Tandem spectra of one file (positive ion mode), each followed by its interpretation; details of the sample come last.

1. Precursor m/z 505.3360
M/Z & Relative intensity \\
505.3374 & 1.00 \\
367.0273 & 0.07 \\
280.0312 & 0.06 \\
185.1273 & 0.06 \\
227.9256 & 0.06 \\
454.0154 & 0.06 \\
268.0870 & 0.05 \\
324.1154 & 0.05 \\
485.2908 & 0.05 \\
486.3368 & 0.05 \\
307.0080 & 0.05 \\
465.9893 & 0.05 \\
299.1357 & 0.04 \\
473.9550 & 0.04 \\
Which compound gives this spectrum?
Best ion formula, uncertain: C24H50NaO9+. This ion alone may not settle the call. It comes off at 255 s.

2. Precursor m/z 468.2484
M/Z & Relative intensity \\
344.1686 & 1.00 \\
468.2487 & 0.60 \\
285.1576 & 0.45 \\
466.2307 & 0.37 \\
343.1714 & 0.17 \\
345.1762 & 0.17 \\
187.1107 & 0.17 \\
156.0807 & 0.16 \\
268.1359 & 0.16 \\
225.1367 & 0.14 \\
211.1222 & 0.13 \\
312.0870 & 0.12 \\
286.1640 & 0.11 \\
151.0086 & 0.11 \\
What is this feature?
Low-mass fragments fit 156.0807 C11H10N+. It comes off at 200 s.

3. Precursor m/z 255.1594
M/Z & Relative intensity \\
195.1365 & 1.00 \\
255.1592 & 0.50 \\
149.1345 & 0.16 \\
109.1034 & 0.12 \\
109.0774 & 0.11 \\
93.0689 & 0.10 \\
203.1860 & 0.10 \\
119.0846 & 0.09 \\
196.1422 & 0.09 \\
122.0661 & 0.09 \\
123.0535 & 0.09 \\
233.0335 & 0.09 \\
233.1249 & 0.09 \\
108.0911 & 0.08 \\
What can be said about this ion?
The ion is C14H23O4+. A better scan would help confirm this. It comes off at 259 s.

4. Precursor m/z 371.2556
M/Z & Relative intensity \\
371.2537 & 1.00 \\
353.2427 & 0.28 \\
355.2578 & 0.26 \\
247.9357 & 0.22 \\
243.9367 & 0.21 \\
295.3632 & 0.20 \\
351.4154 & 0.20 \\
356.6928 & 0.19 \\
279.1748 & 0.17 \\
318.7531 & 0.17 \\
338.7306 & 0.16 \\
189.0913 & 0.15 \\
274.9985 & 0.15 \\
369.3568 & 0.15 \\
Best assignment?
Best ion formula, uncertain: C22H36NaO3+. A better scan would help confirm this. Some main peaks are unassigned, so the spectrum may be mixed. It comes off at 269 s.

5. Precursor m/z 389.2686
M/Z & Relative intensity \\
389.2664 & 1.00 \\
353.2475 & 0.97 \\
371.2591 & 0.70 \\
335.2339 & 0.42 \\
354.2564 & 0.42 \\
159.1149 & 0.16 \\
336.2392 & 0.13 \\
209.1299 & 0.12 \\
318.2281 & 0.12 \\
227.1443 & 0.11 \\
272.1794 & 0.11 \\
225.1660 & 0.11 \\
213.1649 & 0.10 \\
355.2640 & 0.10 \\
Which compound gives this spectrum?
Losses from the precursor: H2O to 371.2591, 2 H2O to 353.2475. It comes off at 253 s.

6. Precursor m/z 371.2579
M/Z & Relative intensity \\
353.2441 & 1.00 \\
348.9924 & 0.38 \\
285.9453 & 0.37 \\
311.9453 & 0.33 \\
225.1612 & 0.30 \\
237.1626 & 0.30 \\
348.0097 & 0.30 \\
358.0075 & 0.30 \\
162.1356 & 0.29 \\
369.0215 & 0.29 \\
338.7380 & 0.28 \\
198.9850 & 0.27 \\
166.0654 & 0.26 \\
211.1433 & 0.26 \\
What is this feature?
Best ion formula, uncertain: C24H35O3+. Some main peaks are unassigned, so the spectrum may be mixed. It comes off at 217 s.

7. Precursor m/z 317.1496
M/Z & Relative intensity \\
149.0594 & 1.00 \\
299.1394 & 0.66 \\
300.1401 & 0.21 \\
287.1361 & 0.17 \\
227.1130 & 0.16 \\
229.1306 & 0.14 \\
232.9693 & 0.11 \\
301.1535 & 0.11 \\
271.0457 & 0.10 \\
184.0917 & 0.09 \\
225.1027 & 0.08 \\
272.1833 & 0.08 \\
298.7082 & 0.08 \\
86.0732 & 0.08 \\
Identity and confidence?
C17H21N2O4+; most likely C17H20N2O4 as [M+H]+. No structure assigned. It comes off at 228 s.
Peak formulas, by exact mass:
149.0594 = C9H9O2+ (C8H12N2O2 lost)
225.1027 = C14H13N2O+ (C3H8O3 lost)
299.1394 = C17H19N2O3+ (H2O lost)

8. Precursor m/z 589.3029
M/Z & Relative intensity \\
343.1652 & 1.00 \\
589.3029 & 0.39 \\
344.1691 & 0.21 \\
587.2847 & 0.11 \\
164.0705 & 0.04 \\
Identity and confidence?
Tentatively C=CC1=C(C)C(CC2=NC(=Cc3[nH]c(CC4NC(=O)C(C)=C4CC)c(C)c3CCC(=O)O)C(CCC(=O)O)=C2C)NC1=O (C33H40N4O6, [M+H]+). Class: Tetrapyrroles and derivatives. It comes off at 219 s.
Peak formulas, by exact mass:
164.0705 = C9H10NO2+
343.1652 = C19H23N2O4+
589.3029 = C33H41N4O6+ precursor
Candidates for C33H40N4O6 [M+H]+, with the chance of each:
C=CC1=C(C)C(CC2=NC(=Cc3[nH]c(CC4NC(=O)C(C)=C4CC)c(C)c3CCC(=O)O)C(CCC(=O)O)=C2C)NC1=O: 0.59
none of these: 0.41

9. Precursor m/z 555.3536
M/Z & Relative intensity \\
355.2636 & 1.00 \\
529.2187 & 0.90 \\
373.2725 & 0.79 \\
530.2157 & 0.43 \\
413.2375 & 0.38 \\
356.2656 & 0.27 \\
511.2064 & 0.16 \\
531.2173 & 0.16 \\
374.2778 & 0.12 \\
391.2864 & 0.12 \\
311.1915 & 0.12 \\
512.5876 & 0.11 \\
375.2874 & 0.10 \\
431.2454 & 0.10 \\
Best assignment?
Best ion formula, uncertain: C30H51O9+. Some main peaks are unassigned, so the spectrum may be mixed. It comes off at 268 s.

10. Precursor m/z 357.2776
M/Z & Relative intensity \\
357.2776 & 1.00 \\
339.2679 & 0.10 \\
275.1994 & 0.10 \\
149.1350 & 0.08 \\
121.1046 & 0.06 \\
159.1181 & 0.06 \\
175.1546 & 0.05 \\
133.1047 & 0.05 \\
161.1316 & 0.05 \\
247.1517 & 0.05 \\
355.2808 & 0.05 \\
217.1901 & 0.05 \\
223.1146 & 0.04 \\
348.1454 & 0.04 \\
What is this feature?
The ion is C24H37O2+. A better scan would help confirm this. It comes off at 261 s.

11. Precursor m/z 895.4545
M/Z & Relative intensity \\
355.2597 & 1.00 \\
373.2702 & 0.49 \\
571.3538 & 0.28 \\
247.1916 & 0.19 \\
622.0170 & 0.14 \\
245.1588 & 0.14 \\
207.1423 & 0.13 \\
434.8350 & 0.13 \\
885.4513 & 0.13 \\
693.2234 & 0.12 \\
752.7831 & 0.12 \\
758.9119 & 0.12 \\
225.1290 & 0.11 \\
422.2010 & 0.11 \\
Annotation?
Best ion formula, uncertain: C40H72NaO20+. This ion alone may not settle the call. It comes off at 226 s.

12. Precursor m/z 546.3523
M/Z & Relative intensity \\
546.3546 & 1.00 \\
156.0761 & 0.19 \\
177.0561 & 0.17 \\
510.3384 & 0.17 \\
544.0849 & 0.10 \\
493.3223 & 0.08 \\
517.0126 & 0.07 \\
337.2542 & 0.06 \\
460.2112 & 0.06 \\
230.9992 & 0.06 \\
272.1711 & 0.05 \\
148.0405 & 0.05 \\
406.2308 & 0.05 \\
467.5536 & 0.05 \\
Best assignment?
The ion is C30H48N3O6+. A better scan would help confirm this. It comes off at 223 s.

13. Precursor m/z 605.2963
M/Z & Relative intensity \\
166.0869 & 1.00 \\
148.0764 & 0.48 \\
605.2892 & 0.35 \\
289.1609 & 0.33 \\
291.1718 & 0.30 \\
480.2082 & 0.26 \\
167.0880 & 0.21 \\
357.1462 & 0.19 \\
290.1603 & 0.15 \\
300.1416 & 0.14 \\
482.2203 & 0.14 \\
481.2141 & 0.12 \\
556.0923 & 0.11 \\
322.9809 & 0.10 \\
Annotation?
Best ion formula, uncertain: C33H41N4O7+. A better scan would help confirm this. It comes off at 246 s.
Peak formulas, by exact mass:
148.0764 = C9H10NO+
166.0869 = C9H12NO2+
290.1603 = C13H24NO6+
291.1718 = C16H23N2O3+
300.1416 = C12H20N4O5+•
357.1462 = C19H21N2O5+
482.2203 = C30H30N2O4+•

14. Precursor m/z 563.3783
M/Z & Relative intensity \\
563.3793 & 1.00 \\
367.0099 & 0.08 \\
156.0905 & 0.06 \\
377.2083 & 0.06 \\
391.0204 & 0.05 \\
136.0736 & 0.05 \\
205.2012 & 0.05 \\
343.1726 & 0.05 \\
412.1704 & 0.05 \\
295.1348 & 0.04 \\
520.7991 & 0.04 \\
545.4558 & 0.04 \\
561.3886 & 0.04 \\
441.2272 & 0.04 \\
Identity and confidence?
Best ion formula, uncertain: C27H56NaO10+. This ion alone may not settle the call. It comes off at 275 s.

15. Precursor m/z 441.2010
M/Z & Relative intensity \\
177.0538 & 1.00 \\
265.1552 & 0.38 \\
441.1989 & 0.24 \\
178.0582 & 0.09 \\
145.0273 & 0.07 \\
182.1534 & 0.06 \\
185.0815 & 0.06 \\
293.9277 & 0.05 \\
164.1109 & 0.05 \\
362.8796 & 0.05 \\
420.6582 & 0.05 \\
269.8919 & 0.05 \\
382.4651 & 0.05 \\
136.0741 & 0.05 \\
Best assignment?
[M+H]+ of C24H28N2O6; probably Diferuloyl putrescine, COc1cc(C=CC(=O)NCCCCNC(=O)C=Cc2ccc(O)c(OC)c2)ccc1O or a near isomer. Class: Cinnamic acids and derivatives. It comes off at 208 s.
Peak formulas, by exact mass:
177.0538 = C10H9O3+
182.1534 = C11H20NO+
185.0815 = C9H13O4+
265.1552 = C14H21N2O3+ (C10H8O3 lost)
441.1989 = C24H29N2O6+ precursor
Candidates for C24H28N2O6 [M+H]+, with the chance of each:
Diferuloyl putrescine, COc1cc(C=CC(=O)NCCCCNC(=O)C=Cc2ccc(O)c(OC)c2)ccc1O: 0.46
COc1ccc(C=CC(=O)NCCCCNC(=O)C=Cc2ccc(OC)c(O)c2)cc1O: 0.11
none of these: 0.43

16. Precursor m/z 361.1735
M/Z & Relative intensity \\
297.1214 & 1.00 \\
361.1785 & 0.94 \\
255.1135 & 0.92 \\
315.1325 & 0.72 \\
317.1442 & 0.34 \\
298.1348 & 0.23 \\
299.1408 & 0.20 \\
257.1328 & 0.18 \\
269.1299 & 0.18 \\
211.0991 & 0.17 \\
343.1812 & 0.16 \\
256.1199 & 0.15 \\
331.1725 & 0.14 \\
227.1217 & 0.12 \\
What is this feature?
Losses from the precursor: C2H6O to 315.1325. It comes off at 225 s.

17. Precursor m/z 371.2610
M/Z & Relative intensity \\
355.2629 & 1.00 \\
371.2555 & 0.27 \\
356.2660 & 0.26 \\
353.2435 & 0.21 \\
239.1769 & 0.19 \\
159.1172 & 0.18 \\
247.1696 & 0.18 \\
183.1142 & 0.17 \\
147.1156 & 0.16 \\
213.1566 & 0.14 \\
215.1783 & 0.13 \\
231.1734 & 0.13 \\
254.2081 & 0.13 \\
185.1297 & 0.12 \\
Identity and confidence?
Low-mass fragments fit 159.1172 C12H15+. It comes off at 270 s.

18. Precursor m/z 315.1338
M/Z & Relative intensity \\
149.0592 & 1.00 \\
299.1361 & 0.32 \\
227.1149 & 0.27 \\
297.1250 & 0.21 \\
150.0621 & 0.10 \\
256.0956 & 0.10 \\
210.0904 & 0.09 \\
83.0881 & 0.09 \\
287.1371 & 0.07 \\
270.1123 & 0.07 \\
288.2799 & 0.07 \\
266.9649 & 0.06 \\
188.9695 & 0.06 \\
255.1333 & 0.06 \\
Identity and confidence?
C17H19N2O4+; most likely C17H18N2O4 as [M+H]+. No structure assigned. It comes off at 229 s.
Peak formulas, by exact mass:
149.0592 = C9H9O2+ (C8H10N2O2 lost)
270.1123 = C16H16NO3+ (CH3NO lost)

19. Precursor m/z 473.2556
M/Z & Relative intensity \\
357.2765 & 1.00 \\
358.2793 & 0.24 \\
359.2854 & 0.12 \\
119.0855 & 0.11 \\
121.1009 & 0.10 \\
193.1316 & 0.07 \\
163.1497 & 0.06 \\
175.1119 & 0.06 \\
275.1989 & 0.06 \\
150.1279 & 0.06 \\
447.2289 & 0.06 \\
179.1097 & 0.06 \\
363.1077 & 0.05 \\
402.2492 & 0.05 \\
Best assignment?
C24H41O7S+; most likely C24H40O7S as [M+H]+. No structure assigned. Some main peaks are unassigned, so the spectrum may be mixed. It comes off at 262 s.

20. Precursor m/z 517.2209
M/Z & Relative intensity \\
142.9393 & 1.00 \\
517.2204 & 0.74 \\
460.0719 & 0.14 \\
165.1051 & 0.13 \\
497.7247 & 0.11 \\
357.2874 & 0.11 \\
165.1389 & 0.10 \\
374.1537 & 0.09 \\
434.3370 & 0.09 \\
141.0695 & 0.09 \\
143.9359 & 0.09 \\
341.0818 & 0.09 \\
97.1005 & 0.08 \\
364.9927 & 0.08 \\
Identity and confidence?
Low-mass fragments fit 165.1389 C10H17N2+, 141.0695 C11H9+. It comes off at 264 s.

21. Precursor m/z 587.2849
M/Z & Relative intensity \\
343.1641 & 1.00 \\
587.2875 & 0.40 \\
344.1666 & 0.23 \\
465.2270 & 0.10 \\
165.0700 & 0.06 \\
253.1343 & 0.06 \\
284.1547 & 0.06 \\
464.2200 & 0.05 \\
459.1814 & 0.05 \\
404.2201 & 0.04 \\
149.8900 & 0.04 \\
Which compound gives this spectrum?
C33H39N4O6+; most likely C33H38N4O6 as [M+H]+. No structure assigned. Class: Tetrapyrroles and derivatives. A better scan would help confirm this. It comes off at 212 s.
Peak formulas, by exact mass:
165.0700 = C13H9+
253.1343 = C16H17N2O+
343.1641 = C19H23N2O4+
459.1814 = C28H27O6+ (C5H12N4 lost)
587.2875 = C33H39N4O6+ precursor
Candidates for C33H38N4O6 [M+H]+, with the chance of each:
C=CC1=C(C)C(Cc2[nH]c(C=C3N=C(CC4NC(=O)C(C)=C4C=C)C(C)=C3CCC(=O)O)c(CCC(=O)O)c2C)NC1=O (in silico): 0.12
none of these: 0.88

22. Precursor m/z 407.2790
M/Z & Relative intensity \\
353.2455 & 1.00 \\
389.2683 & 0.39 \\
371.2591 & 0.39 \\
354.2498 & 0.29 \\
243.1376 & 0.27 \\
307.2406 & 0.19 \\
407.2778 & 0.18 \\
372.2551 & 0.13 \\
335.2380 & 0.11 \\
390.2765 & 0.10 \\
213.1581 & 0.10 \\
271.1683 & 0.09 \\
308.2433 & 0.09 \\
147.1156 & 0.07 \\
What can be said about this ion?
The ion is C24H39O5+. A better scan would help confirm this. It comes off at 254 s.

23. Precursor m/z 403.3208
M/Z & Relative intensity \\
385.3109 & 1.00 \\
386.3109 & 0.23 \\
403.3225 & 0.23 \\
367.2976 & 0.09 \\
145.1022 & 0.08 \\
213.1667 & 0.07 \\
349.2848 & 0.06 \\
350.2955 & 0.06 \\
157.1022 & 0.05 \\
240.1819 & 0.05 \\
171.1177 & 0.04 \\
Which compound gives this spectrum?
The ion is C26H43O3+. A better scan would help confirm this. It comes off at 266 s.
Peak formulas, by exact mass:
145.1022 = C11H13+
157.1022 = C12H13+
171.1177 = C13H15+
385.3109 = C26H41O2+ (H2O lost)
403.3225 = C26H43O3+ precursor

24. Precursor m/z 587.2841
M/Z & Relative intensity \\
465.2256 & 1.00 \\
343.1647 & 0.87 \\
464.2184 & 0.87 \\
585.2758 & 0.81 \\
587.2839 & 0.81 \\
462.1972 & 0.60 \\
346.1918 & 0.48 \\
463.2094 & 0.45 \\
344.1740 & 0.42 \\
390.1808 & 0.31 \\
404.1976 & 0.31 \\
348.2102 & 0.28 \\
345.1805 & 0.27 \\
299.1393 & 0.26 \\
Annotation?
C33H39N4O6+; most likely C33H38N4O6 as [M+H]+. No structure assigned. Class: Tetrapyrroles and derivatives. It comes off at 247 s.
Peak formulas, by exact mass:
299.1393 = C17H19N2O3+
343.1647 = C19H23N2O4+
344.1740 = C19H24N2O4+•
345.1805 = C19H25N2O4+
346.1918 = C22H24N3O+
348.2102 = C24H28O2+•
390.1808 = C23H24N3O3+ (C10H15NO3 lost)
404.1976 = C24H26N3O3+ (C9H13NO3 lost)
463.2094 = C26H29N3O5+•
464.2184 = C26H30N3O5+ (C7H9NO lost)
587.2839 = C33H39N4O6+ precursor
Candidates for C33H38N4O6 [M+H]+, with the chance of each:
C=CC1=C(C)C(Cc2[nH]c(C=c3[nH]c(=CC4=NC(=O)C(C)C4=CC)c(C)c3CCC(=O)O)c(CCC(=O)O)c2C)NC1=O: 0.45
none of these: 0.55

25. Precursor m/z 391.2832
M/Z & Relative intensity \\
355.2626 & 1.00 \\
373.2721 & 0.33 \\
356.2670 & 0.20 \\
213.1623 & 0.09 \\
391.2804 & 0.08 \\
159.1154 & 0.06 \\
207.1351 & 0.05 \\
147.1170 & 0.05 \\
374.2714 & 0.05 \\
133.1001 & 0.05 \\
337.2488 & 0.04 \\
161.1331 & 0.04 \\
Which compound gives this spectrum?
The ion is C24H39O4+. A better scan would help confirm this. It comes off at 271 s.
Peak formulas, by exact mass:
147.1170 = C11H15+
161.1331 = C12H17+
355.2626 = C24H35O2+ (2 H2O lost)
391.2804 = C24H39O4+ precursor

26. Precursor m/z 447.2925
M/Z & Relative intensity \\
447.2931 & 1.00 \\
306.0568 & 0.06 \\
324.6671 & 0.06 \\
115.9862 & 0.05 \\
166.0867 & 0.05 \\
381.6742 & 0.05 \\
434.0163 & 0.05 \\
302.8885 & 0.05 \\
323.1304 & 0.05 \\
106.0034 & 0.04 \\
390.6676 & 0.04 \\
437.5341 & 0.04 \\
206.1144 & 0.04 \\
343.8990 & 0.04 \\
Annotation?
Best ion formula, uncertain: C21H44NaO8+. This ion alone may not settle the call. It comes off at 235 s.

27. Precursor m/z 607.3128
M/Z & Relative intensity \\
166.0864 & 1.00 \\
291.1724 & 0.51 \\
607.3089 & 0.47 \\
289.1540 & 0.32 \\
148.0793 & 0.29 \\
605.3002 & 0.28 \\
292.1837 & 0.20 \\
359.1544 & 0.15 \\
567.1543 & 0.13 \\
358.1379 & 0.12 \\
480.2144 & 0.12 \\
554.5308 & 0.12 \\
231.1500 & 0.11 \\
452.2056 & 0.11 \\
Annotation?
C33H43N4O7+; most likely C33H42N4O7 as [M+H]+. No structure assigned. A better scan would help confirm this. It comes off at 247 s.
Peak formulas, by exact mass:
166.0864 = C9H12NO2+
231.1500 = C14H19N2O+
289.1540 = C16H21N2O3+
291.1724 = C19H21N3+•
480.2144 = C26H30N3O6+ (C7H13NO lost)
607.3089 = C33H43N4O7+ precursor

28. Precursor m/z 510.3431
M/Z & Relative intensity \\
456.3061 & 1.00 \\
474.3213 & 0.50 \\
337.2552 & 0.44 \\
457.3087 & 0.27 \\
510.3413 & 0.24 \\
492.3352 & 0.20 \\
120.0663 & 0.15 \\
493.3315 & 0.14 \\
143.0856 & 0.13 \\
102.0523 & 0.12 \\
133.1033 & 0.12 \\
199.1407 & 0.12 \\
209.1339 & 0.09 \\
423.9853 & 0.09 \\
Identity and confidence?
The ion is C28H48NO7+. It comes off at 246 s.

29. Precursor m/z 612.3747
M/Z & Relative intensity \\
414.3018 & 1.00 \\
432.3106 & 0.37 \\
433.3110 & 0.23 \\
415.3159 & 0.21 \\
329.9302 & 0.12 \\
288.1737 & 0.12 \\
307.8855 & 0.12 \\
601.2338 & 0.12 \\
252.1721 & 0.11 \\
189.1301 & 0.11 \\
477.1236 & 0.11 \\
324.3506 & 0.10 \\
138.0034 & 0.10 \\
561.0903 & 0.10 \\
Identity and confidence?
Best ion formula, uncertain: C32H54NO10+. It comes off at 255 s.
Peak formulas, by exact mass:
138.0034 = C2H4NO6+
252.1721 = C15H24O3+•
288.1737 = C21H22N+
414.3018 = C26H40NO3+ (C6H14O7 lost)
432.3106 = C26H42NO4+ (C6H12O6 lost)
433.3110 = C30H41O2+ (C2H13NO8 lost)
Candidates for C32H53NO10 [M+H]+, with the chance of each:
CC(CCC(=O)NCC(=O)O)C1CCC2C3CCC4CC(OC5OC(CO)C(O)C(O)C5O)CCC4(C)C3CC(O)C12C: 0.10
CC(CCC(=O)NCC(=O)O)C1CCC2C3C(O)CC4CC(OC5OC(CO)C(O)C(O)C5O)CCC4(C)C3CCC12C (in silico): 0.04
none of these: 0.86

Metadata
Source: Homo sapiens
Acquired on: impact
Time: day 18
Clinical group: healthy
Material: feces
Extract: ethanol-water (9:1)
Method: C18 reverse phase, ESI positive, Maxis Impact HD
Study: Malawi Legume Study
